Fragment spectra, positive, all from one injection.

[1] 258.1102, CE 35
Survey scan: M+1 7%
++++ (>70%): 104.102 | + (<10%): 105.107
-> Ion formula probably C8H21NO6P+. A better scan would help confirm this. Much of the strong signal is not assigned to this ion. RT 6.2 min.

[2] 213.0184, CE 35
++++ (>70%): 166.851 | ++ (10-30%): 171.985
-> Likely inorganic or metal-containing ion. (p = 0.65). RT 5.2 min.

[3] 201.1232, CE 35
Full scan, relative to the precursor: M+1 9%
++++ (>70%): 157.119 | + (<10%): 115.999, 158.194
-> Ion formula probably C9H17N2O3+. A better scan would help confirm this. Much of the strong signal is not assigned to this ion. RT 7.5 min.

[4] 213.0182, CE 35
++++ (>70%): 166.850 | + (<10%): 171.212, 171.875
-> Likely inorganic or metal-containing ion. (p = 0.65). RT 5.2 min.

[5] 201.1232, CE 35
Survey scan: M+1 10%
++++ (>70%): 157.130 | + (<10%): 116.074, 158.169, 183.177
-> Ion formula probably C9H17N2O3+. A better scan would help confirm this. RT 7.4 min.

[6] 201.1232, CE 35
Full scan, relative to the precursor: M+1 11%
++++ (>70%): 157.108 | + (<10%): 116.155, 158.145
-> Ion formula probably C9H17N2O3+. A better scan would help confirm this. (p = 0.85). RT 7.4 min.
Candidates for C9H16N2O3 [M+H]+, with the chance of each: N-(2-ethenoxyethyl)-N'-propan-2-yloxamide, C=COCCNC(=O)C(=O)NC(C)C, p=0.05; 1,3-bis(2-ethenoxyethyl)urea, C=COCCNC(=O)NCCOC=C, p=0.05; something else, p=0.90

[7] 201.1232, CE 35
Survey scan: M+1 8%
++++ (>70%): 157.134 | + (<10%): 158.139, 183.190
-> Neutral losses: CO2 to 157.134. Ion formula probably C9H17N2O3+. (p = 0.63). RT 7.4 min.

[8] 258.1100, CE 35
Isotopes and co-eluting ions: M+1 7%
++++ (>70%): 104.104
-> Ion formula probably C8H21NO6P+. Much of the strong signal is not assigned to this ion. RT 6.3 min.

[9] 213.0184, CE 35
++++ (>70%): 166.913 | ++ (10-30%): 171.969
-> Likely inorganic or metal-containing ion. (p = 0.65). RT 5.2 min.

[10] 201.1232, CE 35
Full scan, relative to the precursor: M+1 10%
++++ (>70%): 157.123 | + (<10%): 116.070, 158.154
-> Ion formula probably C9H17N2O3+. A better scan would help confirm this. RT 7.5 min.

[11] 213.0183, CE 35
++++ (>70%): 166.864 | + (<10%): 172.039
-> Likely inorganic or metal-containing ion. (p = 0.65). RT 5.4 min.

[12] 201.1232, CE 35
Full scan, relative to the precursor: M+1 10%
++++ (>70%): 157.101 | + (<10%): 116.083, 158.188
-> Ion formula probably C9H17N2O3+. A better scan would help confirm this. Much of the strong signal is not assigned to this ion. RT 7.4 min.

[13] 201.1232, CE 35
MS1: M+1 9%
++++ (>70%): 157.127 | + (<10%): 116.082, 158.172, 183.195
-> Ion formula probably C9H17N2O3+. A better scan would help confirm this. Much of the strong signal is not assigned to this ion. RT 7.5 min.

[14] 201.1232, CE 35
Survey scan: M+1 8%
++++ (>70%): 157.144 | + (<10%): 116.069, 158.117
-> Ion formula probably C9H17N2O3+. A better scan would help confirm this. Much of the strong signal is not assigned to this ion. RT 7.4 min.

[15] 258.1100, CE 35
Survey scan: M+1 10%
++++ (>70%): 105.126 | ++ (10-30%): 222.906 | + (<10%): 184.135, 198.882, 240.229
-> Ion formula probably C8H21NO6P+. A better scan would help confirm this. Much of the strong signal is not assigned to this ion. RT 6.2 min.

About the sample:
Listed for the study as a whole: Lotus japonicus, blank sample
Acquired on: LTQ-FT (Thermo Fisher Scientific)
Run details: ecotype: MG-20; tissue: flower; organism: Lotus japonicus
Study: Lotus japonicus flower metabolite analysis
